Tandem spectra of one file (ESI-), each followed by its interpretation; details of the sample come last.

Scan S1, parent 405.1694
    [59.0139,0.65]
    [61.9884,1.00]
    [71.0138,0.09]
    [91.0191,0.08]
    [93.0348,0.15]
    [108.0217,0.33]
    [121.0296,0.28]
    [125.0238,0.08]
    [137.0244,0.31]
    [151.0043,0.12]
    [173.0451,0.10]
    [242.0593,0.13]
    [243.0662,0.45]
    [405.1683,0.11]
Ranked ion formulas (unconfirmed): C20H26ClN4O3- (score 0.21, explains 96%); C17H29N2O7S- (score 0.17, explains 87%). By mass alone: 93.0348 C6H5O-, 71.0138 C3H3O2-, 59.0139 C2H3O2-. Commonly read as 93.0348 (phenolate), though other structures fit. Collision energy 27.5.

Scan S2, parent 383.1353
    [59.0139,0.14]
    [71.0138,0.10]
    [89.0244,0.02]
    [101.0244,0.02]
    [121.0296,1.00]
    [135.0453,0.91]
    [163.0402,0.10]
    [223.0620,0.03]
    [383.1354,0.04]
Ranked ion formulas (unconfirmed): C18H23O9- (score 0.77, explains 100%); C19H27O4S2- (score 0.16, explains 100%). The first would be C18H24O9 as [M-H]-. Under C18H23O9-: fragment formulas: 163.0402 C9H7O3-, 135.0453 C8H7O2-, 121.0296 C7H5O2-, 71.0138 C3H3O2-, 59.0139 C2H3O2-. Collision energy 27.5.

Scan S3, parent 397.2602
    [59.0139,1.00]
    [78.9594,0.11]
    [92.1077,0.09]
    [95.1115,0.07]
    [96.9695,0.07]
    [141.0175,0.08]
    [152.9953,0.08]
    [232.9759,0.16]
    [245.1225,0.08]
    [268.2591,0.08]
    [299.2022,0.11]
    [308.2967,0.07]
Ranked ion formulas (unconfirmed): C22H37O6- (score 0.17, explains 31%). By mass alone: 59.0139 C2H3O2-. Collision energy 27.5.

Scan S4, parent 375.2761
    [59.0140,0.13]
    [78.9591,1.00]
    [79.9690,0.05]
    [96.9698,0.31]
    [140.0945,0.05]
By mass alone: 140.0945 C5H10N5-, 59.0140 C2H3O2-. Collision energy 27.5.

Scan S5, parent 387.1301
    [59.0139,0.04] (C2H3O2-)
    [71.0139,0.04]
    [121.0296,1.00] (C7H5O2-)
    [121.0498,0.02]
    [135.0453,0.09] (C8H7O2-)
Tentative composition C17H23O10-. Collision energy 27.5.

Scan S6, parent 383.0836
    [59.0138,0.03]
    [85.0296,0.12] (C4H5O2-)
    [87.0088,0.03]
    [93.0346,0.03]
    [127.0402,0.03]
    [191.0564,1.00] (C7H11O6-)
Tentative composition C13H19O13-. Collision energy 27.5.

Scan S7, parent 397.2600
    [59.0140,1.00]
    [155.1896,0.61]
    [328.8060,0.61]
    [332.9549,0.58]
Tentative composition C22H37O6-. Some main peaks are unassigned, so the spectrum may be mixed. Collision energy 27.5.

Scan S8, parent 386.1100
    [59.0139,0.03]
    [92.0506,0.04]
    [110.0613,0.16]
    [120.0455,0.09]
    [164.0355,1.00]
Ranked ion formulas (unconfirmed): C16H20NO10- (score 0.60, explains 100%); C17H24NO5S2- (score 0.16, explains 100%). The first would be C16H21NO10 as [M-H]-. Under C16H20NO10-: main product ions: 164.0355 C8H6NO3-, 120.0455 C7H6NO-, 110.0613 C6H8NO-, 92.0506 C6H6N-. Collision energy 27.5.

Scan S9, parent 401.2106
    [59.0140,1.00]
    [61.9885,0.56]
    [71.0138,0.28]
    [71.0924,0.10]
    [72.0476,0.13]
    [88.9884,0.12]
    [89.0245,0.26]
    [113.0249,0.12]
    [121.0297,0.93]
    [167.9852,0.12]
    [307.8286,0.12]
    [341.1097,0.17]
Ranked ion formulas (unconfirmed): C19H33N2O5S- (score 0.28, explains 77%). By mass alone: 113.0249 C5H5O3-, 89.0245 C3H5O3-, 71.0138 C3H3O2-, 59.0140 C2H3O2-. Commonly read as 89.0245 (lactate), though other structures fit. Collision energy 27.5.

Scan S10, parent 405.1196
    [59.0140,0.04]
    [121.0296,1.00] (C7H5O2-)
C20H21O9-; most likely C20H22O9 as [M-H]-. No structure assigned. Collision energy 27.5.

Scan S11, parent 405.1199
    [59.0140,0.12] (C2H3O2-)
    [65.0398,0.04]
    [91.0190,0.49]
    [107.0503,0.03]
    [108.0218,0.05]
    [109.0297,0.30] (C6H5O2-)
    [121.0298,0.02]
    [135.0089,1.00]
    [137.0245,0.04] (C7H5O3-)
    [153.0196,0.54] (C7H5O4-)
    [175.0402,0.04] (C10H7O3-)
    [243.0663,0.10] (C14H11O4-)
    [297.0621,0.10] (C13H13O8-)
    [405.1199,0.08] (C20H21O9- (precursor))
Tentatively O=C(OCc1ccccc1)c1ccc(OC2OC(CO)C(O)C(O)C2O)cc1O or a related isomer (C20H22O9, [M-H]-). Collision energy 27.5.
Structure candidates for C20H22O9 [M-H]-, most likely first: O=C(OCc1ccccc1)c1c(O)cccc1OC1OC(CO)C(O)C(O)C1O 0.30 | O=C(OCc1ccccc1)c1ccc(OC2OC(CO)C(O)C(O)C2O)cc1O 0.03 | trichocarpin, O=C(OCc1ccccc1)c1cc(O)ccc1OC1OC(CO)C(O)C(O)C1O 0.03 | other 0.64

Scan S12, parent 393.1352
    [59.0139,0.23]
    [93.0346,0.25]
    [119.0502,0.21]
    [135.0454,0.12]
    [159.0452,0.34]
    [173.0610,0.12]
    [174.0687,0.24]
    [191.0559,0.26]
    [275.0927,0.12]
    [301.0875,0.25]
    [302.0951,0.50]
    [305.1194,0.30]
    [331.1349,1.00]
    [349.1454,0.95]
Ranked ion formulas (unconfirmed): C23H21O6- (score 0.44, explains 97%). Mass differences fit CO2 to 349.1454. By mass alone: 93.0346 C6H5O-, 59.0139 C2H3O2-. Commonly read as 93.0346 (phenolate), though other structures fit. Collision energy 27.5.

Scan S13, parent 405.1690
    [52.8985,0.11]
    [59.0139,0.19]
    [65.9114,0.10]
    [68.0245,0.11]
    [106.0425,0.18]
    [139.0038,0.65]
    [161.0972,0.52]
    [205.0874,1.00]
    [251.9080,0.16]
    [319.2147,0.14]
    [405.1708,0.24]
Ranked ion formulas (unconfirmed): C25H25O5- (score 0.17, explains 66%). By mass alone: 59.0139 C2H3O2-. Collision energy 27.5.

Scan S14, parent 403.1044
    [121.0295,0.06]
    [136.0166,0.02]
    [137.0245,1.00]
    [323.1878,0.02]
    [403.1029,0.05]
Ranked ion formulas (unconfirmed): C20H19O9- (score 0.43, explains 92%); C21H23O4S2- (score 0.25, explains 92%); C21H15N4O5- (score 0.10, explains 92%). Collision energy 27.5.

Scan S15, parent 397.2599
    [59.0139,1.00] (C2H3O2-)
    [96.9601,0.16]
C22H37O6-; most likely C22H38O6 as [M-H]-. No structure assigned. Collision energy 27.5.

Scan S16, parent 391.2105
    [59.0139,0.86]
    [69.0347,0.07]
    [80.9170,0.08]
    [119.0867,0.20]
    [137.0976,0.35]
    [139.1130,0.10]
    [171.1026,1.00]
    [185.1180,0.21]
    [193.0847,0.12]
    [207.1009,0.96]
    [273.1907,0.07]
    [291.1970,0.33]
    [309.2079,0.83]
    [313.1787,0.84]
By mass alone: 171.1026 C9H15O3-, 139.1130 C9H15O-, 137.0976 C9H13O-, 119.0867 C9H11-, 69.0347 C4H5O-, 59.0139 C2H3O2-. Collision energy 27.5.

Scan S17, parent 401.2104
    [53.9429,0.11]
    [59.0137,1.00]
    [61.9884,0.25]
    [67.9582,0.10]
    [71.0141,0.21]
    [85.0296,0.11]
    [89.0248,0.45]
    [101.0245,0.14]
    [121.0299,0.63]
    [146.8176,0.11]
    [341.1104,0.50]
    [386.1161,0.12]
By mass alone: 101.0245 C4H5O3-, 89.0248 C3H5O3-, 85.0296 C4H5O2-, 71.0141 C3H3O2-, 59.0137 C2H3O2-. Commonly read as 89.0248 (lactate), though other structures fit. Collision energy 27.5.

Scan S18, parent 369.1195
    [59.0139,1.00] (C2H3O2-)
    [71.0138,0.04] (C3H3O2-)
    [101.0244,0.02]
    [113.0245,0.03]
    [119.0502,0.04]
    [121.0297,0.06] (C7H5O2-)
    [135.0452,0.02]
    [147.0454,0.71] (C9H7O2-)
    [161.0606,0.03]
    [173.0457,0.02]
    [189.0556,0.02]
Tentatively 1-O-trans-cinnamoyl-beta-D-glucopyranose, O=C(C=Cc1ccccc1)OC1OC(CO)C(O)C(O)C1O or a related isomer (C15H18O7, [M+CH3COO]-). Collision energy 27.5.
Structure candidates for C15H18O7 [M+CH3COO]-, most likely first: 1-O-trans-cinnamoyl-beta-D-glucopyranose, O=C(C=Cc1ccccc1)OC1OC(CO)C(O)C(O)C1O 0.60 | 2-O-Cinnamoyl-glucopyranose, O=C(C=Cc1ccccc1)OC1C(O)OC(CO)C(O)C1O 0.12 | t-Cinnamoyl glucose, O=C(C=Cc1ccccc1)OCC1OC(O)C(O)C(O)C1O 0.05 | other 0.23

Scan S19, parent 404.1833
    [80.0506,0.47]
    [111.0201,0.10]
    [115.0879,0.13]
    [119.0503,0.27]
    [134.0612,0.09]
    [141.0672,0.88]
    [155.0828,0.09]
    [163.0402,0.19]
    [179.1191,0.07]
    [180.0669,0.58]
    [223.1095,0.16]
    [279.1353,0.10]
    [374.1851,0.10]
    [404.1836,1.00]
Ranked ion formulas (unconfirmed): C20H26N3O6- (score 0.24, explains 100%). By mass alone: 155.0828 C7H11N2O2-, 141.0672 C6H9N2O2-, 115.0879 C5H11N2O-, 111.0201 C4H3N2O2-, 80.0506 C5H6N-. Collision energy 27.5.

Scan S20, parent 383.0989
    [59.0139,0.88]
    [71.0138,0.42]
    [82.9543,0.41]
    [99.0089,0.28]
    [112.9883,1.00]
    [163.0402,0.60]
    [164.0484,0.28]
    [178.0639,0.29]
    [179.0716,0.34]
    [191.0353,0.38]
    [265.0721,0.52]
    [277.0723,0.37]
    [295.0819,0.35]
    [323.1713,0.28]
Ranked ion formulas (unconfirmed): C17H19O10- (score 0.80, explains 83%); C18H18ClF2N2O3- (score 0.18, explains 96%). The first would be C17H20O10 as [M-H]-. Under C17H19O10-: fragments: 295.0819 C14H15O7-, 277.0723 C14H13O6-, 265.0721 C13H13O6-, 191.0353 C10H7O4-, 179.0716 C10H11O3-, 163.0402 C9H7O3-, 112.9883 C4HO4-, 99.0089 C4H3O3-, 71.0138 C3H3O2-, 59.0139 C2H3O2-. Collision energy 27.5.

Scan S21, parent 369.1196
    [57.0346,0.04]
    [59.0139,0.14] (C2H3O2-)
    [71.0138,0.09] (C3H3O2-)
    [85.0295,0.21] (C4H5O2-)
    [103.0401,0.20] (C4H7O3-)
    [121.0296,1.00] (C7H5O2-)
    [135.0453,0.68] (C8H7O2-)
    [163.0400,0.07] (C9H7O3-)
    [369.1197,0.56] (C17H21O9- (precursor))
C17H21O9-; most likely C17H22O9 as [M-H]-. No structure assigned. Collision energy 27.5.
Structure candidates for C17H22O9 [M-H]-, most likely first: CC(C)(OC1OC(COC(=O)c2ccccc2)C(O)C(O)C1O)C(=O)O (in silico) 0.16 | other 0.84

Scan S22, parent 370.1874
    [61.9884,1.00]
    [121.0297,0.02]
Tentative composition C18H28NO7-. Collision energy 27.5.

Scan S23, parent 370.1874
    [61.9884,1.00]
Tentative composition C18H28NO7-. Collision energy 27.5.

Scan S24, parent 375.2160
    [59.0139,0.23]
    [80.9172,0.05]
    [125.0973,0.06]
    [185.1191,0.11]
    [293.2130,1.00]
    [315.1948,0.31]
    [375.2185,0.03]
Mass differences fit C2H4O2 to 315.1948. By mass alone: 125.0973 C8H13O-, 59.0139 C2H3O2-. Collision energy 27.5.

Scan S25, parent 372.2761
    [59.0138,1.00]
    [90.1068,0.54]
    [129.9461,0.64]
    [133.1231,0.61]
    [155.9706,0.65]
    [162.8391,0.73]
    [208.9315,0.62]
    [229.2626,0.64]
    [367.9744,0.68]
Tentative composition C20H38NO5-. Some main peaks are unassigned, so the spectrum may be mixed. Collision energy 27.5.

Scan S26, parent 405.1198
    [69.0346,0.76] (C4H5O-)
    [93.0345,0.14] (C6H5O-)
    [97.0295,0.46] (C5H5O2-)
    [107.0139,0.58]
    [108.0218,0.14] (C6H4O2-•)
    [121.0296,0.37] (C7H5O2-)
    [125.0245,1.00] (C6H5O3-)
    [135.0455,0.16] (C8H7O2-)
    [139.0401,0.59] (C7H7O3-)
    [151.0039,0.81]
    [242.0590,0.83] (C14H10O4-•)
    [243.0665,0.36] (C14H11O4-)
    [297.0623,0.18] (C13H13O8-)
    [405.1181,0.17] (C20H21O9- (precursor))
Tentatively trichocarpin, O=C(OCc1ccccc1)c1cc(O)ccc1OC1OC(CO)C(O)C(O)C1O or a related isomer (C20H22O9, [M-H]-). Collision energy 27.5.
Structure candidates for C20H22O9 [M-H]-, most likely first: trichocarpin, O=C(OCc1ccccc1)c1cc(O)ccc1OC1OC(CO)C(O)C(O)C1O 0.51 | other 0.49

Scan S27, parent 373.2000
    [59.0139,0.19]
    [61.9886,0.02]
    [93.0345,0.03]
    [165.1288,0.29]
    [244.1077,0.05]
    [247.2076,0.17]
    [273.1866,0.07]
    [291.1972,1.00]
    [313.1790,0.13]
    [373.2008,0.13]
Mass differences fit C2H4O2 to 313.1790. By mass alone: 165.1288 C11H17O-, 59.0139 C2H3O2-. Collision energy 27.5.

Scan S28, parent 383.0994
    [59.0139,1.00] (C2H3O2-)
    [93.0347,0.08] (C6H5O-)
    [137.0245,0.12] (C7H5O3-)
C17H19O10-; most likely C17H20O10 as [M-H]-. No structure assigned. Collision energy 27.5.

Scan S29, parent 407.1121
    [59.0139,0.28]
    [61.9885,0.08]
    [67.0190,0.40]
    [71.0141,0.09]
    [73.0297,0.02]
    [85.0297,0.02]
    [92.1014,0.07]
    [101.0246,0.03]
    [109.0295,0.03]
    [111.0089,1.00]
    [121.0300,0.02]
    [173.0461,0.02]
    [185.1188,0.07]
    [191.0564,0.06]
Ranked ion formulas (unconfirmed): C15H23N2O9S- (score 0.17, explains 90%); C23H19O7- (score 0.16, explains 85%). By mass alone: 111.0089 C5H3O3-, 71.0141 C3H3O2-, 67.0190 C4H3O-, 59.0139 C2H3O2-. Collision energy 27.5.

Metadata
Organism listed for the study: Prunus persica
Acquired on: Q Exactive
Study: Reference metabolome of Prunus persica, several tissues, redundant spectra removed
